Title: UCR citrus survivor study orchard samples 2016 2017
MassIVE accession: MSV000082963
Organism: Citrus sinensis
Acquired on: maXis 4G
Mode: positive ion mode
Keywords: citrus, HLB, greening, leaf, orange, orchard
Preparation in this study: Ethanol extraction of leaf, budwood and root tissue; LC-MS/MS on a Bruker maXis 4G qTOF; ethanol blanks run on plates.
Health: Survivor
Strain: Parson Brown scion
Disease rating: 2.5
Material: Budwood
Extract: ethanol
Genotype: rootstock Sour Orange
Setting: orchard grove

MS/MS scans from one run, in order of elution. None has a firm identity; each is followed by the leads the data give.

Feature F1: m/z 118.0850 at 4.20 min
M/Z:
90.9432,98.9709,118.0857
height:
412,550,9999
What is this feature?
Ion formula C5H12NO2+; adduct and structure open. A better scan would help confirm this.

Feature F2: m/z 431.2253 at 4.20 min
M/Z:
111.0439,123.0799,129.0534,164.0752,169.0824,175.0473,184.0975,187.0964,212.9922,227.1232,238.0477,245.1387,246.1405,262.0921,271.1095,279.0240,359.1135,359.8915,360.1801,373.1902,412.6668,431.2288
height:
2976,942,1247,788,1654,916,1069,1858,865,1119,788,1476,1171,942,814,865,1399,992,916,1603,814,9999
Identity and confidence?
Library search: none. No confident formula.

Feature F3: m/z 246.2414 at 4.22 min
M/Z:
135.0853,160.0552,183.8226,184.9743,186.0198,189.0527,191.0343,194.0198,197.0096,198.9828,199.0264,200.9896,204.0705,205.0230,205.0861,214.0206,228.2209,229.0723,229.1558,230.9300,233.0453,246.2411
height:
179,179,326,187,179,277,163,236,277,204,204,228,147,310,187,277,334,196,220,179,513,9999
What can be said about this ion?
Tentative composition C14H32NO2+.

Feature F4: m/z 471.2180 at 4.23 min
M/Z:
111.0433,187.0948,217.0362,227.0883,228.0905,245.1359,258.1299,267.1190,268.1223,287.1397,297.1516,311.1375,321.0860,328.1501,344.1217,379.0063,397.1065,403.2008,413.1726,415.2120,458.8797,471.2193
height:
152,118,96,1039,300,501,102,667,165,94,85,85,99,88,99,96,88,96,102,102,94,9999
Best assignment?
Ion C21H36NaO10+, likely [M+Na]+ of C21H36O10; structure open. A better scan would help confirm this. (p = 0.92).
Peak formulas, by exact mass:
111.0433 = C6H7O2+
187.0948 = C9H15O4+
297.1516 = C12H25O8+
413.1726 = C18H30NaO9+
471.2193 = precursor

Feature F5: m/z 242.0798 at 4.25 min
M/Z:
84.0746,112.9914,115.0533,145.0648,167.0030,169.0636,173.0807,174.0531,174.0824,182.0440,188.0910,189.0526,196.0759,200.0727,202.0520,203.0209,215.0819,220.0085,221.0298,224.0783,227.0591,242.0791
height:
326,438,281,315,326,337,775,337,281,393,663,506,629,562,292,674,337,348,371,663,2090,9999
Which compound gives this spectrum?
Tentative composition C14H12NO3+.

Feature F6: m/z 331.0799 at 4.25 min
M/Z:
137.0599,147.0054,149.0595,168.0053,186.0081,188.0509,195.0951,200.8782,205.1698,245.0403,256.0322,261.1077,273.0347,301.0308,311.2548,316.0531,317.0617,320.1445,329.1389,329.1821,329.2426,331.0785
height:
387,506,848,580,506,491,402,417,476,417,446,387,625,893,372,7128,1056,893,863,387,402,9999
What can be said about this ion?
Tentative composition C17H15O7+. (p = 0.86).
Peak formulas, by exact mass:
137.0599 = C8H9O2+
149.0595 = C9H9O2+
245.0403 = C13H9O5+
273.0347 = C14H9O6+
301.0308 = C15H9O7+
317.0617 = C16H13O7+
331.0785 = precursor

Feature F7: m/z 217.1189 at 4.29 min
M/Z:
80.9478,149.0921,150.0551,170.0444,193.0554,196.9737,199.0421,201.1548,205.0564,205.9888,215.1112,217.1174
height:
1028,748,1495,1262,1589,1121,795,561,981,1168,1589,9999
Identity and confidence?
Ion formula C12H18NaO2+; adduct and structure open. This ion alone may not settle the call.

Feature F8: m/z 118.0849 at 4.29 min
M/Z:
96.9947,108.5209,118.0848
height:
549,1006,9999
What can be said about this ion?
Tentative composition C5H12NO2+. A better scan would help confirm this.

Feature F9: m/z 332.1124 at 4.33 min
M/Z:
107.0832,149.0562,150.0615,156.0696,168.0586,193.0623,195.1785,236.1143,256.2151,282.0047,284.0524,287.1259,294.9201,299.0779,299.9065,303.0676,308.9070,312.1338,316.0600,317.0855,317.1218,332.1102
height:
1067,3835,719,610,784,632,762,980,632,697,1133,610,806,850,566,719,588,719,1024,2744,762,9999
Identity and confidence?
Ion formula C17H18NO6+; adduct and structure open. A better scan would help confirm this.

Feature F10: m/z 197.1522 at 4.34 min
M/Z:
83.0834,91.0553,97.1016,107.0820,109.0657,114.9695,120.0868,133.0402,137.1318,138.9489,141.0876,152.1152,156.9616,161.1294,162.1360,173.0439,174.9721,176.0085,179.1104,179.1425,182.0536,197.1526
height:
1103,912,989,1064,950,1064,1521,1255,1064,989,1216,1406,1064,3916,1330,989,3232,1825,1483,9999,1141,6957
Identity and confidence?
Ion C12H21O2+, likely [M+H]+ of C12H20O2; structure open.

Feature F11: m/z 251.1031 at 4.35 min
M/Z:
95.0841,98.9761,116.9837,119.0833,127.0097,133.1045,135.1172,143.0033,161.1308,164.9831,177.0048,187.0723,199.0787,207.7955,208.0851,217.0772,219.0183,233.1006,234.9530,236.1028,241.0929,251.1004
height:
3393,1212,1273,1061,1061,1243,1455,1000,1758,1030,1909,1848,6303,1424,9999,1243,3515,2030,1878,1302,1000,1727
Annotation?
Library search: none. No confident formula.

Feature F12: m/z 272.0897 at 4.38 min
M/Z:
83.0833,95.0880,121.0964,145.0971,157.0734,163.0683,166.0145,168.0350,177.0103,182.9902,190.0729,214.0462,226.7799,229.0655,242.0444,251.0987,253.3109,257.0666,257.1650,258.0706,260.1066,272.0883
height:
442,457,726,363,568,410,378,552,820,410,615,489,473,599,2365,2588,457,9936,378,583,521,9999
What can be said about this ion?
Tentative composition C15H14NO4+. A better scan would help confirm this. (p = 0.82).
Peak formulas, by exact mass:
214.0462 = C12H8NO3+
242.0444 = C13H8NO4+
272.0883 = precursor

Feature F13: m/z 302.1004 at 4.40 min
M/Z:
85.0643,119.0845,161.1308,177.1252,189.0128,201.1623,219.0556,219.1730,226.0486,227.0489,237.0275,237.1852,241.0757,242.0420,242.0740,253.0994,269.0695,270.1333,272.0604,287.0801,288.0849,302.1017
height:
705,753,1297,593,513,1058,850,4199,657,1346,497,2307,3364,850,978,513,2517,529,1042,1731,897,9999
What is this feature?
Tentative composition C16H16NO5+. A better scan would help confirm this.

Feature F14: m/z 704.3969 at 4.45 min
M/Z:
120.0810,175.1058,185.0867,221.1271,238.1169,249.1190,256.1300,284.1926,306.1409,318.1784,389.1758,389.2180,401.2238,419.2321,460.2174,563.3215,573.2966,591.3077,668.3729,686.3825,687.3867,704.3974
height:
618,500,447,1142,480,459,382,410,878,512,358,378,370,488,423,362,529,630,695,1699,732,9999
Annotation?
Ion C34H54N7O9+, likely [M+H]+ of C34H53N7O9; structure open. Class: Carboxylic acids and derivatives. (p = 0.84).
Peak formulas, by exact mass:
120.0810 = C8H10N+
175.1058 = C7H15N2O3+
221.1271 = C12H17N2O2+
238.1169 = C11H16N3O3+
318.1784 = C17H24N3O3+
460.2174 = C22H30N5O6+
668.3729 = C34H50N7O7+
686.3825 = C34H52N7O8+
704.3974 = precursor

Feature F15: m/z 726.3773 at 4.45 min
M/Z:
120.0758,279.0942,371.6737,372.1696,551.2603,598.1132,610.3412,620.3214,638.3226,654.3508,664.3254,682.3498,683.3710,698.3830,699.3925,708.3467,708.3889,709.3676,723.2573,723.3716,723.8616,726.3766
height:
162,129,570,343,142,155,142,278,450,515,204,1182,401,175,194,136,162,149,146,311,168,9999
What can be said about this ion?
Tentative composition C34H53N7NaO9+. A better scan would help confirm this.

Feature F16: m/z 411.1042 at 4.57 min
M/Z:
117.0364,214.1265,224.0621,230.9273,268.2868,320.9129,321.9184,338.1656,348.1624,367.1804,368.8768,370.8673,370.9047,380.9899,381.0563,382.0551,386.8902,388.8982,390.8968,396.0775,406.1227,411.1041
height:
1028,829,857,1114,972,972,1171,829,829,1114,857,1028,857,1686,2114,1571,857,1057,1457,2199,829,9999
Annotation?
Tentative composition C20H20NaO8+. A better scan would help confirm this.

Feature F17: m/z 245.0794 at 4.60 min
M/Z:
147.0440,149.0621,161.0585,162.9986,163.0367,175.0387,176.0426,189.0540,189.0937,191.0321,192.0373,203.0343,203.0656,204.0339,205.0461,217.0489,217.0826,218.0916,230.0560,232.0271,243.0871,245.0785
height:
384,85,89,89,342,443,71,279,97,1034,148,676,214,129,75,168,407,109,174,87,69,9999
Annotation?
Ion C14H13O4+, likely [M+H]+ of C14H12O4; structure open. Class: Coumarins and derivatives. (p = 0.88).
Peak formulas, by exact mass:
147.0440 = C9H7O2+
161.0585 = C10H9O2+
163.0367 = C9H7O3+
175.0387 = C10H7O3+
189.0540 = C11H9O3+
191.0321 = C10H7O4+
205.0461 = C11H9O4+
217.0489 = C12H9O4+
217.0826 = C13H13O3+
245.0785 = precursor

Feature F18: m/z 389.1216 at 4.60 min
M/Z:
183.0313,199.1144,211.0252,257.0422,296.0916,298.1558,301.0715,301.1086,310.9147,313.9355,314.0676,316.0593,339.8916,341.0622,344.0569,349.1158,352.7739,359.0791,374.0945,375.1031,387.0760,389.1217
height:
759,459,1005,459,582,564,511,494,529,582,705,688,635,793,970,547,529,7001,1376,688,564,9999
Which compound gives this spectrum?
Ion C20H21O8+, likely [M+H]+ of C20H20O8; structure open.

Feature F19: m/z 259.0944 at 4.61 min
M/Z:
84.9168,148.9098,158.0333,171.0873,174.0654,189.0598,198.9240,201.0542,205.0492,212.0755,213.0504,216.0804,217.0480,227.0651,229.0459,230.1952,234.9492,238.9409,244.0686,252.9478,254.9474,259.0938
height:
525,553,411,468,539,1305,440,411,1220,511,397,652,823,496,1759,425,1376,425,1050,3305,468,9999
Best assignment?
Tentative composition C15H15O4+.

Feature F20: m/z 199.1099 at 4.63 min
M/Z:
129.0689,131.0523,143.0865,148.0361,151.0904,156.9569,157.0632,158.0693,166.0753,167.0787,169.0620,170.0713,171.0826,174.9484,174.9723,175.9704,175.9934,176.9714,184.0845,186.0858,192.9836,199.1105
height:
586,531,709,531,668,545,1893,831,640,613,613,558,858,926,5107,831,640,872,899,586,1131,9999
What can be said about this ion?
Ion formula C14H15O+; adduct and structure open. A better scan would help confirm this.

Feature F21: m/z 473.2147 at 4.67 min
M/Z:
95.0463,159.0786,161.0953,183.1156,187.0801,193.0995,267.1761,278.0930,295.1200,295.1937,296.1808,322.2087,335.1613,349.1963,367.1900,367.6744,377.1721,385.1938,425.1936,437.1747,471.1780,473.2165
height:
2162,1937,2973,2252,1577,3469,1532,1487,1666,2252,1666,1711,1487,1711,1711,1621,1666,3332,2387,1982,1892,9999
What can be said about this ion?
Tentative composition C26H33O8+. A better scan would help confirm this.

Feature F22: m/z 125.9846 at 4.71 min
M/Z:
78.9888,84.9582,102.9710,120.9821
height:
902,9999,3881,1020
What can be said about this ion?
Likely calcium adduct ion: CaC3H4NO2+. (p = 0.65)
